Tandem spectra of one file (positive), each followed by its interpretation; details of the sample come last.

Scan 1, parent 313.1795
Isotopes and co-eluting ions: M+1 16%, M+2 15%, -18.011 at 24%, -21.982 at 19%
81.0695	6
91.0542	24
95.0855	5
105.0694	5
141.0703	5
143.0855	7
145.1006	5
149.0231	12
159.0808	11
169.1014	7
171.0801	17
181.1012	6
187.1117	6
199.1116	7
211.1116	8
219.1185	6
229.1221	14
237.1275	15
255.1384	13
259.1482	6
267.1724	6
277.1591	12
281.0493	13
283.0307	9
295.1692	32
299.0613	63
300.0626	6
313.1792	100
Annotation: Mass differences fit H2O to 295.1692, 2 H2O to 277.1591. Low-mass fragments fit 169.1014 C13H13+, 143.0855 C11H11+, 141.0703 C11H9+, 105.0694 C8H9+, 95.0855 C7H11+, 91.0542 C7H7+, 81.0695 C6H9+. Retention time: 10.5 min. Energy setting: 32.

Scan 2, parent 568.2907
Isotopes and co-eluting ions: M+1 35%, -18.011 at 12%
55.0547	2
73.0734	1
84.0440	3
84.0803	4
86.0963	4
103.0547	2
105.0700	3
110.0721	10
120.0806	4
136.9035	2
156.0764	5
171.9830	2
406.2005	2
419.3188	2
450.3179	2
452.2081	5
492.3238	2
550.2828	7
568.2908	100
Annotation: Low-mass fragments fit 156.0764 C6H10N3O2+, 120.0806 C8H10N+, 105.0700 C8H9+, 103.0547 C8H7+, 86.0963 C5H12N+, 84.0803 C5H10N+, 84.0440 C4H6NO+, 55.0547 C4H7+. Retention time: 10.5 min. Energy setting: 32.

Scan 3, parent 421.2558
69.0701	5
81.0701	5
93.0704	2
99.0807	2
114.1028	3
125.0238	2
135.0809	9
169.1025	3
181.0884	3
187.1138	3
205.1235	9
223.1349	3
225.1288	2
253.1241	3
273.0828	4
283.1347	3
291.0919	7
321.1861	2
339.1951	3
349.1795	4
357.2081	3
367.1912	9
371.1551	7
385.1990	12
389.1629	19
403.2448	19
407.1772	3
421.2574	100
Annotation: Mass differences fit H2O to 403.2448. Low-mass fragments fit 135.0809 C9H11O+, 125.0238 C6H5O3+, 114.1028 C5H12N3+, 99.0807 C6H11O+, 93.0704 C7H9+, 81.0701 C6H9+, 69.0701 C5H9+. The spectrum may be mixed. Retention time: 10.5 min. Energy setting: 32.

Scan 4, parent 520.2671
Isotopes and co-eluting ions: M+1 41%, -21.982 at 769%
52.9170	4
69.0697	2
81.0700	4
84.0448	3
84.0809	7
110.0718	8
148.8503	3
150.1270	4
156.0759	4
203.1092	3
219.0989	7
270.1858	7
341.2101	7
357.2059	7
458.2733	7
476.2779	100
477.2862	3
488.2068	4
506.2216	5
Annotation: Likely formula C29H39NO6 ([M+Na]+, ion C29H39NNaO6+). Another ion of the same compound would help confirm this. Estimated probability 0.85. Retention time: 10.5 min. Energy setting: 32.
Peak assignments: 84.0809: C5H10N+ | 219.0989: C11H16NaO3+ | 270.1858: C18H24NO+ | 341.2101: C20H30NaO3+ | 357.2059: C22H29O4+ | 476.2779: C28H39NNaO4+ (loss of CO2)

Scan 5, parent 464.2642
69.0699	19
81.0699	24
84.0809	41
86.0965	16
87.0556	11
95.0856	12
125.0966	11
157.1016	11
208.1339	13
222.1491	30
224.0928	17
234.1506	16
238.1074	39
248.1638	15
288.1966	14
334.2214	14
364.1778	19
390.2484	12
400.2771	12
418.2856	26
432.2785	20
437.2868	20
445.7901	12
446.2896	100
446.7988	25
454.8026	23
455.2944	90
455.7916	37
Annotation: Ion formula probably C25H38NO7+. A better scan would help confirm this. The spectrum may be mixed. Retention time: 10.5 min. Energy setting: 32.

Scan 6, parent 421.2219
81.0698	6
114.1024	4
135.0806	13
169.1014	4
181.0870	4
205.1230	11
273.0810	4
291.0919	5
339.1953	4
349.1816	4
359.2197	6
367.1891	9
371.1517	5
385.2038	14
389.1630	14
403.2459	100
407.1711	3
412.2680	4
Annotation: The ion is C23H33O7+. A better scan would help confirm this. The spectrum may be mixed. Retention time: 10.5 min. Energy setting: 32.

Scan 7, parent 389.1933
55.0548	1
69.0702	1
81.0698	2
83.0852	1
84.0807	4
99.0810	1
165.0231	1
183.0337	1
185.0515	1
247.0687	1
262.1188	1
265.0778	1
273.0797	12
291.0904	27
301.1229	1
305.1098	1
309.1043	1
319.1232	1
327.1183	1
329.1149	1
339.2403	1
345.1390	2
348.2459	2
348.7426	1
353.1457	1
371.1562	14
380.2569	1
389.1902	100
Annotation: Low-mass fragments fit 84.0807 C5H10N+, 81.0698 C6H9+. The spectrum may be mixed. Retention time: 10.5 min. Energy setting: 32.

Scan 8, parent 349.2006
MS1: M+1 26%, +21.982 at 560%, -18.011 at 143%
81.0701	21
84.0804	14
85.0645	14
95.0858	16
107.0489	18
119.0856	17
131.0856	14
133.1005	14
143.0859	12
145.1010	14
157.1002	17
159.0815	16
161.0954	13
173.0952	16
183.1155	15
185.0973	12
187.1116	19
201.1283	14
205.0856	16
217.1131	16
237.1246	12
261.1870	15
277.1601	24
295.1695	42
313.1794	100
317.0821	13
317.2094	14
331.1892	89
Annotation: Mass differences fit H2O to 331.1892, 2 H2O to 313.1794, 3 H2O to 295.1695. Low-mass fragments fit 145.1010 C11H13+, 143.0859 C11H11+, 131.0856 C10H11+, 119.0856 C9H11+, 107.0489 C7H7O+, 95.0858 C7H11+, 85.0645 C5H9O+, 84.0804 C5H10N+, 81.0701 C6H9+. Retention time: 10.5 min. Energy setting: 32.

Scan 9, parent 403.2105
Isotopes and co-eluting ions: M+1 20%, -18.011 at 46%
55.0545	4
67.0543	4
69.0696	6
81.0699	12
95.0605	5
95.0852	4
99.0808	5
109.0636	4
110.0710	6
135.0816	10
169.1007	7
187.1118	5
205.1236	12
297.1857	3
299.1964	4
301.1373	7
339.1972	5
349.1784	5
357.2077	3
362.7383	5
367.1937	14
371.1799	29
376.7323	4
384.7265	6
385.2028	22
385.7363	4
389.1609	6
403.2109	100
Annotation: The ion is C23H31O6+. A better scan would help confirm this. Retention time: 10.5 min. Energy setting: 32.

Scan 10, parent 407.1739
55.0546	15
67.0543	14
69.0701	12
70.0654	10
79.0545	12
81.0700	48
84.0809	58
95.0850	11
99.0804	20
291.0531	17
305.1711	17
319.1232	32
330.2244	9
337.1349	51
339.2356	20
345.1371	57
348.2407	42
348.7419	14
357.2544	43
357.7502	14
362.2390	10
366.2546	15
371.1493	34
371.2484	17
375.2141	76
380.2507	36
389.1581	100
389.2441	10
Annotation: Low-mass fragments fit 99.0804 C6H11O+, 95.0850 C7H11+, 84.0809 C5H10N+, 81.0700 C6H9+, 79.0545 C6H7+, 70.0654 C4H8N+, 69.0701 C5H9+, 67.0543 C5H7+, 55.0546 C4H7+. The spectrum may be mixed. Retention time: 10.5 min. Energy setting: 32.

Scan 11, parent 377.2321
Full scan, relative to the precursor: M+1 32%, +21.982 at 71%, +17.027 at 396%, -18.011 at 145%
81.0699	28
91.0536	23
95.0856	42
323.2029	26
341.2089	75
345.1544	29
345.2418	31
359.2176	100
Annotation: Low-mass fragments fit 95.0856 C7H11+, 81.0699 C6H9+. Retention time: 10.5 min. Energy setting: 32.

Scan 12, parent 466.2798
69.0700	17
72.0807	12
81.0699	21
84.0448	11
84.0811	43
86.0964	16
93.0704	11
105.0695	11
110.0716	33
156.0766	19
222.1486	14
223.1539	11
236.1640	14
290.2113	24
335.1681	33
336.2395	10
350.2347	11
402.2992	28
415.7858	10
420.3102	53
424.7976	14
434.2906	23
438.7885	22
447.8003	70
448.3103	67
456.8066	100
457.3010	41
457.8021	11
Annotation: The ion is C25H40NO7+. A better scan would help confirm this. The spectrum may be mixed. Retention time: 10.5 min. Energy setting: 32.

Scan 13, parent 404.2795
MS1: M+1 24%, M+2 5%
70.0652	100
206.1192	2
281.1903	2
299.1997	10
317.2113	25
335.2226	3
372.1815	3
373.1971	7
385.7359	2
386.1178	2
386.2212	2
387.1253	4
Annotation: Candidate ion formulas, none certain: C24H38NO4+ 0.86. Under C24H38NO4+: fragments: 317.2113 C20H29O3+, 70.0652 C4H8N+. Retention time: 10.5 min. Energy setting: 32.

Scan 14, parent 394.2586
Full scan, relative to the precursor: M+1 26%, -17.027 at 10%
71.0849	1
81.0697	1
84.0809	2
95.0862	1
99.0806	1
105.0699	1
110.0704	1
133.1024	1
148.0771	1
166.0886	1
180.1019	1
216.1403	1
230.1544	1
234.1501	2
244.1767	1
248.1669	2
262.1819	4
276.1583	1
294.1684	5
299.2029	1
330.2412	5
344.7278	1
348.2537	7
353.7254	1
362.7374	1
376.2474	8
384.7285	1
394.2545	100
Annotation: Candidate ion formulas, none certain: C22H36NO5+ 0.94. Under C22H36NO5+: fragments: 376.2474 C22H34NO4+, 348.2537 C21H34NO3+, 234.1501 C14H20NO2+, 230.1544 C15H20NO+, 180.1019 C10H14NO2+, 105.0699 C8H9+, 99.0806 C6H11O+, 95.0862 C7H11+, 84.0809 C5H10N+, 81.0697 C6H9+, 71.0849 C5H11+. Mass differences fit H2O to 376.2474, CH2O2 to 348.2537. Retention time: 10.5 min. Energy setting: 32.

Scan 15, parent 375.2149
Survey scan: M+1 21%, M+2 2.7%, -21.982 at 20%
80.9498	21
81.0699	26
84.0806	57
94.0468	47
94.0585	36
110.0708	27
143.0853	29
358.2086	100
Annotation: Low-mass fragments fit 143.0853 C11H11+, 110.0708 C5H8N3+, 84.0806 C5H10N+, 81.0699 C6H9+. Retention time: 10.5 min. Energy setting: 32.

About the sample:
Organism or sample type: Homo sapiens
Instrument: Thermo Q Exactive HF-X Orbitrap
Birth outcome: Not-live birth
Material: seminal plasma
Clinical group: low semen quality
Sample: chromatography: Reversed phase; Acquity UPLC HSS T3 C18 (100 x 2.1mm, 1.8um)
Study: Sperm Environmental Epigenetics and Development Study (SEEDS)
